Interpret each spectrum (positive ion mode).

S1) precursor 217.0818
strong (>30%): 70.0659 [C4H8N+] 86.0606 [C4H8NO+] 114.0553 [C5H8NO2+] 120.0810 132.0656 [C5H10NO3+ loss of C3H3NO2] 149.0922
medium (5-30%): 72.0815 [C4H10N+] 74.0608 [C3H8NO+] 84.0814 [C5H10N+] 86.0970 [C5H12N+] 131.0816 [C5H11N2O2+ loss of C3H2O3] 132.1021 156.0656 [C7H10NO3+ loss of CH3NO2] 173.0813 173.1284 174.0548 175.1192 201.0865
Result: C8H13N2O5+; most likely C8H12N2O5 as [M+H]+. No structure assigned. RT 2.4 min.
Possible structures (probability): CNC(CC1CC(C(=O)O)=NO1)C(=O)O as [M+H]+ (in silico): 8% | Clavulanic acid, O=C(O)C1C(=CCO)OC2CC(=O)N21 as [M+NH4]+: 6% | something else: 86%

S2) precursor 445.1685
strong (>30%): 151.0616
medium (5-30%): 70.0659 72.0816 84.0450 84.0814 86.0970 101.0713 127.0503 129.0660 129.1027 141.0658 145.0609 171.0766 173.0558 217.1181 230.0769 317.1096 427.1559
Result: By mass alone: 173.0558 C6H9N2O4+, 171.0766 C7H11N2O3+, 151.0616 C6H7N4O+, 145.0609 C5H9N2O3+, 141.0658 C6H9N2O2+, 129.1027 C6H13N2O+, 129.0660 C5H9N2O2+, 127.0503 C5H7N2O2+, 101.0713 C4H9N2O+, 86.0970 C5H12N+, 84.0814 C5H10N+, 84.0450 C4H6NO+. RT 2.4 min.

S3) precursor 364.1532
strong (>30%): 70.0658 [C4H8N+] 72.0814 [C4H10N+] 76.0221 [C2H6NS+] 84.0814 [C5H10N+] 98.0605 [C5H8NO+] 110.0716 [C5H8N3+] 118.0866 [C5H12NO2+] 144.0655 [C6H10NO3+] 156.0481 [C7H10NOS+] 158.0635 [C7H12NOS+] 221.0953 [C8H17N2O3S+] 247.0744 [C9H15N2O4S+] 364.1548 [C14H26N3O6S+ (precursor)]
medium (5-30%): 84.0449 [C4H6NO+] 116.0712 [C5H10NO2+] 175.0901 [C7H15N2OS+] 184.0433 [C8H10NO2S+] 229.0640 [C9H13N2O3S+]
Result: [M+H]+ of C14H25N3O6S; a weak lead is Acv tripeptide, CC(C)C(NC(=O)C(CS)NC(=O)CCCC(N)C(=O)O)C(=O)O or something close to it. RT 2.3 min.
Possible structures for C14H25N3O6S [M+H]+ (probability): Acv tripeptide, CC(C)C(NC(=O)C(CS)NC(=O)CCCC(N)C(=O)O)C(=O)O: 62% | something else: 38%

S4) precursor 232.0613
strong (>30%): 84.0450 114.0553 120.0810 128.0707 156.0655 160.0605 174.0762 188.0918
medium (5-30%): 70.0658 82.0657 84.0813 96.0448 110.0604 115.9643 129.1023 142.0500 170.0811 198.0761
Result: Formula candidates: C7H15NNaO4S+, score 0.11. By mass alone: 170.0811 C8H12NO3+, 156.0655 C7H10NO3+, 110.0604 C6H8NO+, 96.0448 C5H6NO+, 84.0450 C4H6NO+. RT 2.4 min.

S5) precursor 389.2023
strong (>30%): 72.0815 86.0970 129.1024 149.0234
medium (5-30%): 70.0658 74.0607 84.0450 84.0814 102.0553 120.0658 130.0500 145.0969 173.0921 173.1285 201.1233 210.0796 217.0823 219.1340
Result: By mass alone: 173.1285 C8H17N2O2+, 173.0921 C7H13N2O3+, 130.0500 C5H8NO3+, 129.1024 C6H13N2O+, 120.0658 C4H10NO3+, 102.0553 C4H8NO2+, 86.0970 C5H12N+, 84.0814 C5H10N+, 84.0450 C4H6NO+, 74.0607 C3H8NO+. RT 2.3 min.

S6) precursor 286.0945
strong (>30%): 70.0658 [C4H8N+] 136.0619 [C5H6N5+] 137.0663 174.9914 193.0021 245.0768
medium (5-30%): 71.0691 72.0814 [C4H10N+] 84.0814 [C5H10N+] 85.0290 [C4H5O2+] 110.0717 115.0506 [C4H7N2O2+] 116.0708 [C5H10NO2+] 186.0761 [C8H12NO4+] 187.1078 188.1114 199.0716 [C8H11N2O4+ loss of C2H2FN3] 241.0814 [C8H11N5O4+•]
Result: Tentative composition C10H13FN5O4+. The call may need more than this one scan. RT 2.4 min.
Possible structures for C10H12FN5O4 [M+H]+ (probability): Nc1ncnc2c1ncn2C1OC(F)(CO)C(O)C1O: 5% | Nc1ncnc2c1ncn2C1OC(COF)C(O)C1O: 4% | Nc1ncnc2c1ncn2C1OC(CO)C(OF)C1O: 3% | Nc1ncnc2c1ncn2C1OC(C(O)F)C(O)C1O: 3% | something else: 85%

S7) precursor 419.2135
strong (>30%): 72.0815 [C4H10N+] 74.0607 [C3H8NO+] 86.0971 [C5H12N+] 185.0923 [C8H13N2O3+] 212.1029 [C9H14N3O3+] 219.1341 [C9H19N2O4+]
medium (5-30%): 70.0659 [C4H8N+] 84.0814 [C5H10N+] 110.0716 [C5H8N3+] 120.0662 [C4H10NO3+] 130.0865 [C6H12NO2+] 141.0659 [C6H9N2O2+] 173.1280 [C8H17N2O2+] 175.1080 [C7H15N2O3+] 189.0864 [C7H13N2O4+] 201.1245 [C9H17N2O3+] 203.1042 284.1605 [C13H22N3O4+]
Result: Tentative composition C17H31N4O8+. RT 2.4 min.

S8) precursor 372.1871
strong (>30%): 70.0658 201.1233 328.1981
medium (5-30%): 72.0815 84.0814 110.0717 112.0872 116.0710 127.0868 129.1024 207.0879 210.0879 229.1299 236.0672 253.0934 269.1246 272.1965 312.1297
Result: Precursor loses CO2 to 328.1981. By mass alone: 129.1024 C6H13N2O+, 127.0868 C6H11N2O+, 116.0710 C5H10NO2+, 112.0872 C5H10N3+, 110.0717 C5H8N3+, 84.0814 C5H10N+. RT 2.3 min.

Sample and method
Organism: Streptomyces clavuligerus
Strain: ATCC 27064
Study: Streptomyces clavuligerus Lab
Keywords: Specialized metabolites
